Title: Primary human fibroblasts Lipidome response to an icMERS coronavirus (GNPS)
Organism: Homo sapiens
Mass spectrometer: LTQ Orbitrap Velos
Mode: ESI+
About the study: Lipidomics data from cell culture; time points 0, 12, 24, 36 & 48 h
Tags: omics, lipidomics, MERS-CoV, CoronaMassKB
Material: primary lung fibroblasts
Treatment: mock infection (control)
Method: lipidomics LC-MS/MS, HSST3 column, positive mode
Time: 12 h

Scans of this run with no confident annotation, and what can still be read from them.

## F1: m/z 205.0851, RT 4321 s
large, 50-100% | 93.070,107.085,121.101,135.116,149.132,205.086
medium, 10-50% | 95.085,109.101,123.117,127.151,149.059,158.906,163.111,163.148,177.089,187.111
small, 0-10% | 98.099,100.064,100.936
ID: Composition C12H13O3+; not identified further.

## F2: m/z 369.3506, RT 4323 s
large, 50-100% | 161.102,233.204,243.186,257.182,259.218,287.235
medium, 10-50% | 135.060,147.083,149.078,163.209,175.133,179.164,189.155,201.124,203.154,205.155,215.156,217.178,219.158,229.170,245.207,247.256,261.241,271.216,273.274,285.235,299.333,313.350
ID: Composition C27H45+; not identified further. A better scan would help confirm this. Much of the strong signal is not assigned to this ion.

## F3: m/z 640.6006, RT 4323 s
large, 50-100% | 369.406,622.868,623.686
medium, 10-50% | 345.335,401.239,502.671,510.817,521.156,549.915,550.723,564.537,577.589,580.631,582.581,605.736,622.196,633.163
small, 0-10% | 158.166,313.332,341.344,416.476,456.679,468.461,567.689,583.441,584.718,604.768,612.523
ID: Best ion formula, uncertain: C43H78NO2+. A better scan would help confirm this.

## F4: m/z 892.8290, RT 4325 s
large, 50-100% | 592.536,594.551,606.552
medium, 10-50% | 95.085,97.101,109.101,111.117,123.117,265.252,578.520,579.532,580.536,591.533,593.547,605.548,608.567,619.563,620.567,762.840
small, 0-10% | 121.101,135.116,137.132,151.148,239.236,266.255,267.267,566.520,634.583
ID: Composition C56H110NO6+; not identified further. Likely class: Glycerolipids. Estimated probability 0.99.
Annotated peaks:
m/z 95.085 C7H11+
m/z 97.101 C7H13+
m/z 109.101 C8H13+
m/z 111.117 C8H15+
m/z 121.101 C9H13+
m/z 123.117 C9H15+
m/z 135.116 C10H15+
m/z 137.132 C10H17+
m/z 151.148 C11H19+
m/z 239.236 C16H31O+
m/z 265.252 C18H33O+
m/z 267.267 C18H35O+
m/z 579.532 C37H71O4+
m/z 591.533 C38H71O4+
m/z 593.547 C38H73O4+
m/z 605.548 C39H73O4+
m/z 619.563 C40H75O4+
m/z 762.840 C52H108NO+

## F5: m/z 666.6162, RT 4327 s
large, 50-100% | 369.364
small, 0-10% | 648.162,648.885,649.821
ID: Best ion formula, uncertain: C45H80NO2+. A better scan would help confirm this.

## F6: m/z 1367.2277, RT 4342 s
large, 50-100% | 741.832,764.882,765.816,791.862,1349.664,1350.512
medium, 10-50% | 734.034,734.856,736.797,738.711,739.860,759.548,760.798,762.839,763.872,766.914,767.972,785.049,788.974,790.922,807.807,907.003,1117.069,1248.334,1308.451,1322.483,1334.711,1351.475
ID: Best ion formula, uncertain: C94H160NO4+. This ion alone may not settle the call. Much of the strong signal is not assigned to this ion.

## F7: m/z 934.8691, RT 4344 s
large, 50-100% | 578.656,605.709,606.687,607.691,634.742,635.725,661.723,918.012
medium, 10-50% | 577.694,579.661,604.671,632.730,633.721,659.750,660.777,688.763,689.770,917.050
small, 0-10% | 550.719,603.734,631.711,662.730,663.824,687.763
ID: Best ion formula, uncertain: C59H114NO6+. What was isolated is the M+2 isotope of that ion.

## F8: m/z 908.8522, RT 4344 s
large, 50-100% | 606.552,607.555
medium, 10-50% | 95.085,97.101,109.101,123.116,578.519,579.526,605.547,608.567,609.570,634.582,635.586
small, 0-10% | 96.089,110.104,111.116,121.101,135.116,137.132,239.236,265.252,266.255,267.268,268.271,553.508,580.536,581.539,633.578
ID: Small ions: 137.132 C10H17+, 135.116 C10H15+, 123.116 C9H15+, 121.101 C9H13+, 111.116 C8H15+, 109.101 C8H13+, 97.101 C7H13+, 95.085 C7H11+. No confident formula. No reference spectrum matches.

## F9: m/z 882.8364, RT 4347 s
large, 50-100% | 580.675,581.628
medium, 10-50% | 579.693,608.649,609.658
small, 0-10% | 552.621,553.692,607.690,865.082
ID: Best ion formula, uncertain: C55H110NO6+. What was isolated is the M+2 isotope of that ion.

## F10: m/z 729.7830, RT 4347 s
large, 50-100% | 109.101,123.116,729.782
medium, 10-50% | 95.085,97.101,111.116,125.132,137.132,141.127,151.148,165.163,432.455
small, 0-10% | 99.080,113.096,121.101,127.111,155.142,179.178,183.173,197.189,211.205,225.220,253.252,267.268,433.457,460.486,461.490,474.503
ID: Formula candidates: C51H101O+, score 0.63. If right, neutral C51H100O, [M+H]+. If C51H101O+: assigned ions: 267.268 C18H35O+, 253.252 C17H33O+, 225.220 C15H29O+, 211.205 C14H27O+, 197.189 C13H25O+, 183.173 C12H23O+, 179.178 C13H23+, 165.163 C12H21+, 155.142 C10H19O+, 151.148 C11H19+, 141.127 C9H17O+, 137.132 C10H17+, 127.111 C8H15O+, 125.132 C9H17+, 123.116 C9H15+, 121.101 C9H13+, 113.096 C7H13O+, 111.116 C8H15+, 109.101 C8H13+, 99.080 C6H11O+, 97.101 C7H13+, 95.085 C7H11+. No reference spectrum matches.

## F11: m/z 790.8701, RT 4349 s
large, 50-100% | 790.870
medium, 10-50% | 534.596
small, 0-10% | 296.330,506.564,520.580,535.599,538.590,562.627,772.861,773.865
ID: Tentatively N,N-dioctadecyloctadecan-1-amine oxide, CCCCCCCCCCCCCCCCCC[N+]([O-])(CCCCCCCCCCCCCCCCCC)CCCCCCCCCCCCCCCCCC or a related isomer (C54H111NO, [M+H]+). Estimated probability 0.60.
Possible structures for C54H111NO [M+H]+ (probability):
0.60 N,N-dioctadecyloctadecan-1-amine oxide, CCCCCCCCCCCCCCCCCC[N+]([O-])(CCCCCCCCCCCCCCCCCC)CCCCCCCCCCCCCCCCCC
0.40 not listed
Annotated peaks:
m/z 296.330 C20H42N+
m/z 506.564 C35H72N+
m/z 520.580 C36H74N+
m/z 534.596 C37H76N+
m/z 538.590 C36H76NO+
m/z 562.627 C39H80N+
m/z 772.861 C54H110N+ (H2O lost)
m/z 790.870 precursor

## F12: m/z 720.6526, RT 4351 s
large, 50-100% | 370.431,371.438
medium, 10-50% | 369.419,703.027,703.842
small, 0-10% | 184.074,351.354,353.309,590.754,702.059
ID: Best ion formula, uncertain: C45H86NO5+. A better scan would help confirm this. Much of the strong signal is not assigned to this ion.

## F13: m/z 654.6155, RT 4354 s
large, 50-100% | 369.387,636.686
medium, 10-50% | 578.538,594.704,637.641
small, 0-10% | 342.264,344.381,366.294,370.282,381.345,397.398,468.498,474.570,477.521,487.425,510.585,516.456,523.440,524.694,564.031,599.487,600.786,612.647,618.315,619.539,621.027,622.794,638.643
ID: Best ion formula, uncertain: C44H80NO2+. A better scan would help confirm this.

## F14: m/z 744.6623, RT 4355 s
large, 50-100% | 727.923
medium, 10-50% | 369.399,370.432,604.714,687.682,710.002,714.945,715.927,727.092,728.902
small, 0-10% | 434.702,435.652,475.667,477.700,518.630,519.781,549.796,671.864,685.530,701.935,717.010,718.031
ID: Best ion formula, uncertain: C51H86NO2+. A better scan would help confirm this.

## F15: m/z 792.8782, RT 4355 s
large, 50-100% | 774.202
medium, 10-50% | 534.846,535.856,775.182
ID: Best ion formula, uncertain: C54H112NO+. What was isolated is the M+2 isotope of that ion.

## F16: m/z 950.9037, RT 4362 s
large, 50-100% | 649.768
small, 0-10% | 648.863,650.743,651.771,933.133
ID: Best ion formula, uncertain: C60H118NO6+. What was isolated is the M+2 isotope of that ion.

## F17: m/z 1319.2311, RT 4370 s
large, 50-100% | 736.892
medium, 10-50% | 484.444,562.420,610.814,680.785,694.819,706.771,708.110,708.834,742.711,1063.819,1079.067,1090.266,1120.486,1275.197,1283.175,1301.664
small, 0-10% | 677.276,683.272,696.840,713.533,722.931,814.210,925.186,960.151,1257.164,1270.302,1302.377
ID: Best ion formula, uncertain: C90H160NO4+. This ion alone may not settle the call. Much of the strong signal is not assigned to this ion.

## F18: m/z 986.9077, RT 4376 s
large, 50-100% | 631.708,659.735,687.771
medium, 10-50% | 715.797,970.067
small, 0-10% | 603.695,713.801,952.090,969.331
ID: Best ion formula, uncertain: C63H120NO6+. A better scan would help confirm this.

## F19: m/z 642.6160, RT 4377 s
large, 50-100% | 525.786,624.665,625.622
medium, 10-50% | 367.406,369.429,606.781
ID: Best ion formula, uncertain: C43H80NO2+. A better scan would help confirm this.
